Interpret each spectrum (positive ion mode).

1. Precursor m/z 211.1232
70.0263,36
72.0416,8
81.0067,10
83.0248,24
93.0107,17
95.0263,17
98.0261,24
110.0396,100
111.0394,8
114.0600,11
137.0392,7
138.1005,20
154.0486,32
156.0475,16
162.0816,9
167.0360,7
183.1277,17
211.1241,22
Not annotated. Retention 4.5 min.

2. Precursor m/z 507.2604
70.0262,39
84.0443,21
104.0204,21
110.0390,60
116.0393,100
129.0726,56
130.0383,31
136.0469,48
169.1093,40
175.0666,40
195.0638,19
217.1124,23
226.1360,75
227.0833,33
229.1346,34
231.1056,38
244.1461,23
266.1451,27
Low-mass fragments fit 84.0443 C4H6NO+. Retention 4.5 min.

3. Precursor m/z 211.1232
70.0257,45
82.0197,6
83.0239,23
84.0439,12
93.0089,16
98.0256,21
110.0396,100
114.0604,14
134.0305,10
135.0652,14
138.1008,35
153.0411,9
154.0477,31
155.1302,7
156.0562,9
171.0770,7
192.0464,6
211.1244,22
No annotation. Retention 4.5 min.

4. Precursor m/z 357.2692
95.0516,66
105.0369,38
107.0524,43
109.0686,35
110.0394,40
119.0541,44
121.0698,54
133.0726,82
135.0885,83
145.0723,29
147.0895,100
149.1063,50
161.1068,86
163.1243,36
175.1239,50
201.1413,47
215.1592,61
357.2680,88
No confident match or formula. Retention 4.6 min.

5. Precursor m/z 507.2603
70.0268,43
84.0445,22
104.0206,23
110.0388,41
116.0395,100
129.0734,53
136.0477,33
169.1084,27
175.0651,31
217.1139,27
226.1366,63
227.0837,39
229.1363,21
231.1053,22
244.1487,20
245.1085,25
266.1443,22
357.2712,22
Low-mass fragments fit 169.1084 C7H13N4O+, 84.0445 C4H6NO+. Retention 4.6 min.

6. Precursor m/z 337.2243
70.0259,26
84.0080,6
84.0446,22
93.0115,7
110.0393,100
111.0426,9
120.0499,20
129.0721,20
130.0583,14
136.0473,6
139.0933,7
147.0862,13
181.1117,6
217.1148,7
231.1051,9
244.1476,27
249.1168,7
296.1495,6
Low-mass fragments fit 84.0446 C4H6NO+, 84.0080 C3H2NO2+. Retention 4.6 min.

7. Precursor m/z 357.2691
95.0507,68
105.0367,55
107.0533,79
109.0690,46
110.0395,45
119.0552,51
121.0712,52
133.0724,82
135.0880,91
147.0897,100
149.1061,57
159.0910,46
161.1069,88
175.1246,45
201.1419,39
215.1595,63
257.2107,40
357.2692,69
Unassigned. Retention 4.6 min.

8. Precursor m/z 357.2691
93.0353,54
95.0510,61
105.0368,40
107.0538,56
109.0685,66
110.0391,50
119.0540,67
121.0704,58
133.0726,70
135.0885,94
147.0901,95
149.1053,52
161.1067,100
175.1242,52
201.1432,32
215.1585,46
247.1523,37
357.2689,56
No confident match or formula. Retention 4.6 min.

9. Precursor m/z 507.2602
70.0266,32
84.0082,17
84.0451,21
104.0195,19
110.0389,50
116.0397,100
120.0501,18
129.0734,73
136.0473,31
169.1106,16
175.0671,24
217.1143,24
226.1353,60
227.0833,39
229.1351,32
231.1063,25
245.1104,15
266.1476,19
Low-mass fragments fit 84.0451 C4H6NO+, 84.0082 C3H2NO2+. Retention 4.6 min.

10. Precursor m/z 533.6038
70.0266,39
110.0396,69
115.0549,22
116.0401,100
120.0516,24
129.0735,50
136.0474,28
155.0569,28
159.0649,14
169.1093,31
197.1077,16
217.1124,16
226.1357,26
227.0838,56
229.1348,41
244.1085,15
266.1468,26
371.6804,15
Low-mass fragments fit 115.0549 C9H7+. Retention 4.7 min.

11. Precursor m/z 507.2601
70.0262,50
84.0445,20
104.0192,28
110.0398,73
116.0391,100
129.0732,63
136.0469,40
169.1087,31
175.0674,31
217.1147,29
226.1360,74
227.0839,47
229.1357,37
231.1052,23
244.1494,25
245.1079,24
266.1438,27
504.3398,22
Low-mass fragments fit 84.0445 C4H6NO+. Retention 4.7 min.

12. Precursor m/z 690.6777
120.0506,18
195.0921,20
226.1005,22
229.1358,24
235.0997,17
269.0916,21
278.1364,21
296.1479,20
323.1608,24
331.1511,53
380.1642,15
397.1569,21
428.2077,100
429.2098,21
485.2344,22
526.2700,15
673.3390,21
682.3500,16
No confident match or formula. Retention 4.7 min.

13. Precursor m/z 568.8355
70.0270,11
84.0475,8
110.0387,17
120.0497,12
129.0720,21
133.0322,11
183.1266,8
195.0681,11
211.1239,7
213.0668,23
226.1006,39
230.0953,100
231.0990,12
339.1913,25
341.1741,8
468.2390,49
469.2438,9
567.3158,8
No confident match or formula. Retention 5.0 min.

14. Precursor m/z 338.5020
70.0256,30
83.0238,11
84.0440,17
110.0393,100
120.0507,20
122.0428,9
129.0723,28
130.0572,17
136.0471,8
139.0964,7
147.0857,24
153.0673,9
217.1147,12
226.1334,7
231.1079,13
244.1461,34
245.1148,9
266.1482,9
Low-mass fragments fit 84.0440 C4H6NO+, 83.0238 C3H3N2O+. Retention 5.0 min.

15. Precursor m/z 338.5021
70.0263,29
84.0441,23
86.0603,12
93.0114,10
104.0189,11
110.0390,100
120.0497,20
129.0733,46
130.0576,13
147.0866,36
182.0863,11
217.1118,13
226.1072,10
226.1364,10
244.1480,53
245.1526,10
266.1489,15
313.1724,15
Low-mass fragments fit 86.0603 C4H8NO+, 84.0441 C4H6NO+. Retention 5.0 min.

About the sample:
Species: Paenibacillus
Mass spectrometer: impact HD
Study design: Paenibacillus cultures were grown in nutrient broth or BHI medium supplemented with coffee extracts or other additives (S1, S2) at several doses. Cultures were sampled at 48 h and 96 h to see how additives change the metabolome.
Run details: time: 48 h; treatment: coffee extract; medium: BHI; material: bacterial culture extract
Data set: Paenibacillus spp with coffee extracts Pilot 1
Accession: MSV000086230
